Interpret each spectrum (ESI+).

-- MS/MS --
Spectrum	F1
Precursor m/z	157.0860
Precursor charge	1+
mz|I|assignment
55.0184|52|C3H3O+
87.0442|42|C4H7O2+
93.0700|42|C7H9+
97.0078|175|
97.0285|42|C5H5O2+
97.0650|999|C6H9O+
98.0603|83|
98.0683|72|
106.9921|284|
110.0603|82|
111.0806|172|C7H11O+
111.9686|56|
125.0027|523|
125.0227|52|
139.0755|203|C8H11O2+
157.0858|177|precursor
-> Ion C8H13O3+, likely [M+H]+ of C8H12O3; structure open. A better scan would help confirm this. Retention 0.9 min.
Candidates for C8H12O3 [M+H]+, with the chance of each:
  0.13 6-(2-oxopropyl)oxan-2-one, CC(=O)CC1CCCC(=O)O1
  0.07 5-butanoyloxolan-2-one, CCCC(=O)C1CCC(=O)O1
  0.03 3-(3-oxobutyl)oxolan-2-one, CC(=O)CCC1CCOC1=O
  0.77 something else

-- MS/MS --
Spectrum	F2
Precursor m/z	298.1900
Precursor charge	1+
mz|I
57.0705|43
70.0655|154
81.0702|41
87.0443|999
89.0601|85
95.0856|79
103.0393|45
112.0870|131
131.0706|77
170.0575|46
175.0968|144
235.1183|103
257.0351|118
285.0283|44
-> Fragments with one fitting formula: 95.0856 C7H11+, 89.0601 C4H9O2+, 87.0443 C4H7O2+, 70.0655 C4H8N+. Commonly read as 70.0655 (proline immonium), though other structures fit. No formula scored well. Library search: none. Retention 0.9 min.

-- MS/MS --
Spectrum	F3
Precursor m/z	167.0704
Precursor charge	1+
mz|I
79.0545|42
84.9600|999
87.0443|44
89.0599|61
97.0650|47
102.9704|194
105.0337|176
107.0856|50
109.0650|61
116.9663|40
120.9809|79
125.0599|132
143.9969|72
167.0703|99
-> Composition C9H11O3+; not identified further. Some main peaks are unassigned, so the spectrum may be mixed. Retention 0.9 min.

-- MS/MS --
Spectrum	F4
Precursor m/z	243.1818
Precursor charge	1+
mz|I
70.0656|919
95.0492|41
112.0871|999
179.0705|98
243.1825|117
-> Fragments with one fitting formula: 70.0656 C4H8N+. Commonly read as 70.0656 (proline immonium), though other structures fit. Ranked ion formulas (unconfirmed): C11H23N4O2+ (74% of fragment height). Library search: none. Retention 0.9 min.

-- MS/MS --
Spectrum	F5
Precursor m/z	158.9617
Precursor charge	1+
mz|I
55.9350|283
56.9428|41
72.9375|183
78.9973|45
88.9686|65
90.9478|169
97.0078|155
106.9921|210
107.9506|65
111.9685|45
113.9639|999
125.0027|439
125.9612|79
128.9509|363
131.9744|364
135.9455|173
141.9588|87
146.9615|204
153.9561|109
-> Reads as inorganic or metal-containing ion. Retention 0.9 min.

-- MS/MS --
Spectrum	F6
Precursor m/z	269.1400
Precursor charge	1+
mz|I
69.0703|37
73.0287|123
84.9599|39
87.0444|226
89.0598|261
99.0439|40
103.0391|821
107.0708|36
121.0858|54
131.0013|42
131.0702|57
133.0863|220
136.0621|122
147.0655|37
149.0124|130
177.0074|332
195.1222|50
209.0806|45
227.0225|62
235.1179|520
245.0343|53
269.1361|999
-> Fragments with one fitting formula: 121.0858 C5H13O3+, 103.0391 C4H7O3+, 89.0598 C4H9O2+, 87.0444 C4H7O2+, 73.0287 C3H5O2+. Commonly read as 89.0598 (polyethylene glycol unit), though other structures fit. No formula scored well. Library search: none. Retention 0.9 min.

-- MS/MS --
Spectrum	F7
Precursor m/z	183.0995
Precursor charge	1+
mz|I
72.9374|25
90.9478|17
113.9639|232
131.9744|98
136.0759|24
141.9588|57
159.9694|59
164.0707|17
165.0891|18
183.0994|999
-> Best ion formula, uncertain: C6H11N6O+. A better scan would help confirm this. Retention 0.9 min.

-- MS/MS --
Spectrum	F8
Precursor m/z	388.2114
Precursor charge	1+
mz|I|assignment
74.0968|41|C4H12N+
87.0442|75|C4H7O2+
89.0599|999|
133.0861|590|
140.0685|93|
163.0758|68|C10H11O2+
177.1120|175|
297.0290|107|
371.2286|196|
-> Best ion formula, uncertain: C22H30NO5+. A better scan would help confirm this. Retention 0.9 min.

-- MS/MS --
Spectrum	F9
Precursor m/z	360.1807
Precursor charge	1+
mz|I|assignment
105.0337|437|C7H5O+
149.0599|58|C9H9O2+
163.0756|999|C10H11O2+
164.0792|113|
260.1116|57|
-> Tentatively Di(propylene glycol) dibenzoate, CC(COCC(C)OC(=O)c1ccccc1)OC(=O)c1ccccc1 (C20H22O5, [M+NH4]+). Retention 0.9 min.
Candidates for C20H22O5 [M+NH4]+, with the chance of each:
  0.62 Di(propylene glycol) dibenzoate, CC(COCC(C)OC(=O)c1ccccc1)OC(=O)c1ccccc1
  0.14 2-(2-benzoyloxypropoxy)propyl benzoate, CC(COC(=O)c1ccccc1)OCC(C)OC(=O)c1ccccc1
  0.06 2-(1-benzoyloxypropan-2-yloxy)propyl benzoate, CC(COC(=O)c1ccccc1)OC(C)COC(=O)c1ccccc1
  0.04 3-(3-benzoyloxypropoxy)propyl benzoate, O=C(OCCCOCCCOC(=O)c1ccccc1)c1ccccc1
  0.14 something else

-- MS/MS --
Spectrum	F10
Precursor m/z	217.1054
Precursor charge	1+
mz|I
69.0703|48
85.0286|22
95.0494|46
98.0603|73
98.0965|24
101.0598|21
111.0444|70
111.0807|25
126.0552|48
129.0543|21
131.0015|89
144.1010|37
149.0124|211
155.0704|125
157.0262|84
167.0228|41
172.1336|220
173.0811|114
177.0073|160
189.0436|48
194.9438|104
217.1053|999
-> Best ion formula, uncertain: C9H14N4NaO+. A better scan would help confirm this. Retention 1.0 min.

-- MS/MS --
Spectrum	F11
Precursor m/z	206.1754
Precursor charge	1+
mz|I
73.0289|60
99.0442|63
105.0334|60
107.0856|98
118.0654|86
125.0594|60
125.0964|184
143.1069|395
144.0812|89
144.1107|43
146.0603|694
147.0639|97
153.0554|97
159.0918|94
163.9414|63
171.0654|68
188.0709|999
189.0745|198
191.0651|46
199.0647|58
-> Composition C10H24NO3+; not identified further. A better scan would help confirm this. Some main peaks are unassigned, so the spectrum may be mixed. Retention 1.0 min.

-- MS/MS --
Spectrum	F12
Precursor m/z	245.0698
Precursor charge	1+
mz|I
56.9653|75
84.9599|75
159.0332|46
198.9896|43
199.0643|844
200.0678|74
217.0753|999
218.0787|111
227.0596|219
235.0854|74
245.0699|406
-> Reads as metal adduct ion. Retention 1.0 min.

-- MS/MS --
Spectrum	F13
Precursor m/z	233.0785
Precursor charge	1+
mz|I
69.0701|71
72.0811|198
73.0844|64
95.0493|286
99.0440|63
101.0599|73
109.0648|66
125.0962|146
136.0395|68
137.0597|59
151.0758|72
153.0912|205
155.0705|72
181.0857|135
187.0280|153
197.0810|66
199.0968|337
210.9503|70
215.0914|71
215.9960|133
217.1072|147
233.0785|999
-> Fragments with one fitting formula: 72.0811 C4H10N+, 69.0701 C5H9+. No formula scored well. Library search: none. Retention 1.0 min.

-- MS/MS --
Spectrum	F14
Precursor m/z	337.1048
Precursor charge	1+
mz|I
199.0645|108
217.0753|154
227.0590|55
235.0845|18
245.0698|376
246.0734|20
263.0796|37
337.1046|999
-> Best ion formula, uncertain: C18H18NaO5+. A better scan would help confirm this. Retention 1.0 min.

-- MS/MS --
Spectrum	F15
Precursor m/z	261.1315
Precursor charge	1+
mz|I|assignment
57.0704|9|C4H9+
71.0496|25|C4H7O+
85.0649|14|C5H9O+
88.0393|12|
90.9478|10|
97.1013|23|C7H13+
107.0857|45|C8H11+
125.0963|100|C8H13O+
126.0999|13|
143.1070|179|C8H15O2+
144.1018|9|
144.1108|10|
144.9948|10|
158.9743|9|
171.0858|29|
180.0914|20|
187.0278|19|
205.0384|18|
217.0521|12|
243.0315|46|
244.1551|10|
261.1312|999|precursor
-> [M+Na]+ of C10H22O6, probably pentaethylene glycol, OCCOCCOCCOCCOCCO. Likely class: Organooxygen compounds. This ion alone may not settle the call. Retention 1.0 min.

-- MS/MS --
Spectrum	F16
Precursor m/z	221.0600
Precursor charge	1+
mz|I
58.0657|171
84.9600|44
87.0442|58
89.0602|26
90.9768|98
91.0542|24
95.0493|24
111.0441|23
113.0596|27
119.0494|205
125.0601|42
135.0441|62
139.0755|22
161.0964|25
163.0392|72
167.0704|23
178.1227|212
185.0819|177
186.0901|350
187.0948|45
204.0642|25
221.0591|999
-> Composition C10H10ClN4+; not identified further. A better scan would help confirm this. Retention 1.0 min.

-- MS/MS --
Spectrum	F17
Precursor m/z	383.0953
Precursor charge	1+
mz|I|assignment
85.0284|34|C4H5O2+
87.0442|37|C4H7O2+
97.0286|36|C5H5O2+
103.0394|46|C4H7O3+
127.0393|50|C6H7O3+
133.1008|30|C10H13+
140.0683|455|
157.0497|49|C7H9O4+
183.0996|126|C8H16NaO3+
185.0433|214|C6H10NaO5+
221.0423|193|C9H10NaO5+
241.1611|29|
383.0953|999|precursor
-> Ion C15H20NaO10+, likely [M+Na]+ of C15H20O10; structure open. Retention 1.0 min.
Candidates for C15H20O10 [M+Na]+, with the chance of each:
  0.06 Glucosyringic acid, COc1cc(C(=O)O)cc(OC)c1OC1OC(CO)C(O)C(O)C1O
  0.04 Benzoic acid + 1O, 2MeO, O-Hex, COc1cc(C(=O)OC2OC(CO)C(O)C(O)C2O)cc(OC)c1O
  0.90 something else

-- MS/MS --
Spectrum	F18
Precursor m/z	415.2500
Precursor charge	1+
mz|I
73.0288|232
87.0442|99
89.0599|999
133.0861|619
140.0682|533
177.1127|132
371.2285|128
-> Fragments with one fitting formula: 89.0599 C4H9O2+, 87.0442 C4H7O2+, 73.0288 C3H5O2+. Commonly read as 89.0599 (polyethylene glycol unit), though other structures fit. No formula scored well. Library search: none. Retention 1.0 min.

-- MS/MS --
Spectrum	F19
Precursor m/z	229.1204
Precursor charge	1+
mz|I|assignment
70.0654|116|C4H8N+
72.0811|614|C4H10N+
84.0446|563|C4H6NO+
86.0966|586|C5H12N+
116.0708|999|C5H10NO2+
118.0864|522|C5H12NO2+
125.0601|48|C7H9O2+
128.0342|58|C5H6NO3+
138.0919|85|C8H12NO+
149.0601|87|C9H9O2+
155.1181|64|C8H15N2O+
163.9409|42|
167.0701|72|C9H11O3+
183.1131|803|C9H15N2O2+
184.1157|79|
187.0275|150|
205.0387|155|
229.1184|82|precursor
-> Ion C10H17N2O4+, likely [M+H]+ of C10H16N2O4; structure open. Likely class: Carboxylic acids and derivatives. Retention 1.0 min.
Candidates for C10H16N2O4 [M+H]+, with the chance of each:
  0.23 Pyroglutamylvaline, CC(C)C(NC(=O)C1CCC(=O)N1)C(=O)O
  0.03 Hydroxyprolyl-Proline, O=C(O)C1CCCN1C(=O)C1CC(O)CN1
  0.03 CC(C)C(N)C(=O)N1C(=O)CCC1C(=O)O
  0.71 something else

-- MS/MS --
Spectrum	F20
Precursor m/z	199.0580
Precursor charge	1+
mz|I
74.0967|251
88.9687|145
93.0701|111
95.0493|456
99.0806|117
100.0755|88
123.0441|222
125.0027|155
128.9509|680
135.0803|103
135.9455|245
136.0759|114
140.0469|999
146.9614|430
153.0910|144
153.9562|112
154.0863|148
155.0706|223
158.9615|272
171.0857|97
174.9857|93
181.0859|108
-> No formula scored well. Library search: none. Retention 1.0 min.

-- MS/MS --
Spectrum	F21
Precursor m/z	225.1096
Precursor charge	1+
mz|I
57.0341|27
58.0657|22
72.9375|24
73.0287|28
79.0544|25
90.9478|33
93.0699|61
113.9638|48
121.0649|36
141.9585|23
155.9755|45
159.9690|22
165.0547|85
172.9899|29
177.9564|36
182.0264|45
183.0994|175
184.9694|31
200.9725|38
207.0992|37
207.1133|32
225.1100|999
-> Best ion formula, uncertain: C10H18NaO4+. A better scan would help confirm this. Retention 1.0 min.

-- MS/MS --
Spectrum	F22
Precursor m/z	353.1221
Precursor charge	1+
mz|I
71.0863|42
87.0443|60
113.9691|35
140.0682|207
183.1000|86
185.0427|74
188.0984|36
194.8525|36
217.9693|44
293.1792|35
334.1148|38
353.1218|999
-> Best ion formula, uncertain: C15H22NaO8+. A better scan would help confirm this. Retention 1.0 min.

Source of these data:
Organism: Homo sapiens
Mass spectrometer: Q Exactive
Material: feces
Extract: ethanol-water (9:1)
Time: day 4
Method: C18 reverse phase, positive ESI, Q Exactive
Keywords: SEED, untargeted metabolomics, fecal
